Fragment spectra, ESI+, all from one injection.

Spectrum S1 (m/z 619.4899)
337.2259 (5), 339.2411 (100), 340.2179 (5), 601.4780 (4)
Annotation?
Best ion formula, uncertain: C36H68NaO6+. A better scan would help confirm this. Retention time: 532 s.

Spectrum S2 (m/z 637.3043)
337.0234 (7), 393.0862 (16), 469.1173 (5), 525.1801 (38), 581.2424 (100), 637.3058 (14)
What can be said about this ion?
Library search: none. Ranked ion formulas (unconfirmed): C29H49O15+, score 0.46. Mass differences fit C4H8 to 581.2424. Retention time: 506 s.

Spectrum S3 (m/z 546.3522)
146.9818 (100, C2H5NaO4P+), 341.3051 (68, C21H41O3+), 487.2792 (95, C23H45NaO7P+), 546.3544 (19, precursor)
What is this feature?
Probably LPC 18:0, C26H54NO7P, as [M+Na]+. Retention time: 529 s.

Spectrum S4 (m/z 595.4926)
95.0854 (24, C7H11+), 97.1010 (42, C7H13+), 121.1013 (27, C9H13+), 171.1017 (28, C9H15O3+), 279.2320 (62, C18H31O2+), 316.2007 (100), 391.3569 (33, C26H47O2+), 427.3585 (24), 445.3680 (33), 463.3767 (35, C29H51O4+), 539.1970 (30), 541.4637 (26), 559.4706 (49, C36H63O4+), 577.4775 (77)
Which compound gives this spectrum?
Best ion formula, uncertain: C36H67O6+. Another ion of the same compound would help confirm this. Retention time: 515 s.

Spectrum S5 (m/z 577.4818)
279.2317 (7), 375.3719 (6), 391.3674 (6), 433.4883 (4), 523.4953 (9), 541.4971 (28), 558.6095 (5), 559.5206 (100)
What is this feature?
The ion is C36H65O5+. A better scan would help confirm this. Some main peaks are unassigned, so the spectrum may be mixed. Retention time: 522 s.

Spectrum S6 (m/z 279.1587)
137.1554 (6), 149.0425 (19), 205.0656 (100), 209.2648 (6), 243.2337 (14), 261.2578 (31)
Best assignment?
The ion is C16H23O4+. A better scan would help confirm this. Some main peaks are unassigned, so the spectrum may be mixed. Retention time: 519 s.

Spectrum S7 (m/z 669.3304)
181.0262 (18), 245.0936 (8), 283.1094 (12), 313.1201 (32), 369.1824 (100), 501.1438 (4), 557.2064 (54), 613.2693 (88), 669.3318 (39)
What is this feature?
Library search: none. Ranked ion formulas (unconfirmed): C41H46N2NaO5+, score 0.13. Mass differences fit C4H8 to 613.2693. Retention time: 535 s.

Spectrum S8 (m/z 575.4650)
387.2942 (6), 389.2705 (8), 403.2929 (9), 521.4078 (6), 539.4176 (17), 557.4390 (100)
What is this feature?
The ion is C36H63O5+. A better scan would help confirm this. Some main peaks are unassigned, so the spectrum may be mixed. Retention time: 533 s.

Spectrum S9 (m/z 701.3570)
189.0314 (15, C7H10O4P+), 241.0629 (22, C11H14O4P+), 245.0938 (39, C11H18O4P+), 401.2087 (100, C20H34O6P+), 402.2122 (5)
Annotation?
Best ion formula, uncertain: C35H59O10P2+. Retention time: 514 s.

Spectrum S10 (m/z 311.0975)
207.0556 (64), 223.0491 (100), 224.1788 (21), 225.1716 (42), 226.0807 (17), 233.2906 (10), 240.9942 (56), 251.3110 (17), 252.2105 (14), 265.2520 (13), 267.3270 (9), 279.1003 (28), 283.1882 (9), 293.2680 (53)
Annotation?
Likely siloxane background ion. A better scan would help confirm this. Retention time: 506 s.

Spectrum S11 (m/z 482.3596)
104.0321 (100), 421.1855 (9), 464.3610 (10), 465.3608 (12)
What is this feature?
The ion is C24H53NO6P+. A better scan would help confirm this. Some main peaks are unassigned, so the spectrum may be mixed. Retention time: 505 s.

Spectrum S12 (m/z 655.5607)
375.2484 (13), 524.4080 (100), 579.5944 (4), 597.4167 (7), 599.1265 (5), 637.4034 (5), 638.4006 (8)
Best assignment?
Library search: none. Ranked ion formulas (unconfirmed): C38H75N2O6+, score 0.13. Retention time: 555 s.

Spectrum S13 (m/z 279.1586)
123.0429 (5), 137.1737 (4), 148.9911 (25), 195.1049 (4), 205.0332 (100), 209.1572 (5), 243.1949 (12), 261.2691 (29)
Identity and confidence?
Best ion formula, uncertain: C16H23O4+. A better scan would help confirm this. Some main peaks are unassigned, so the spectrum may be mixed. Retention time: 542 s.

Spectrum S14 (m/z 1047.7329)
104.1069 (53, C5H14NO+), 184.0734 (93, C5H15NO4P+), 506.3611 (19), 524.3712 (100)
Identity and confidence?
The ion is C52H109N2O14P2+. Retention time: 552 s.

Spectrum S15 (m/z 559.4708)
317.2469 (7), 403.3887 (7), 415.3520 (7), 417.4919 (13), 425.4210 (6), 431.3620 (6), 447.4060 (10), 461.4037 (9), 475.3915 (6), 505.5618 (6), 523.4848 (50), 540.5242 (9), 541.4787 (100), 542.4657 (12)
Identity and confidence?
Best ion formula, uncertain: C36H63O4+. A better scan would help confirm this. Retention time: 525 s.

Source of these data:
Organism: Homo sapiens
Instrument: LTQ Velos ETD
Study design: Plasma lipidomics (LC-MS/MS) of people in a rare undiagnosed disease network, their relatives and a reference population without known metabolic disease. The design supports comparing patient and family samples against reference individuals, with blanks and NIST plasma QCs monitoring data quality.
Sample: clinical group: undiagnosed disease network participant (proband or relative); material: blood plasma; method: LC-MS/MS lipidomics positive mode
Project: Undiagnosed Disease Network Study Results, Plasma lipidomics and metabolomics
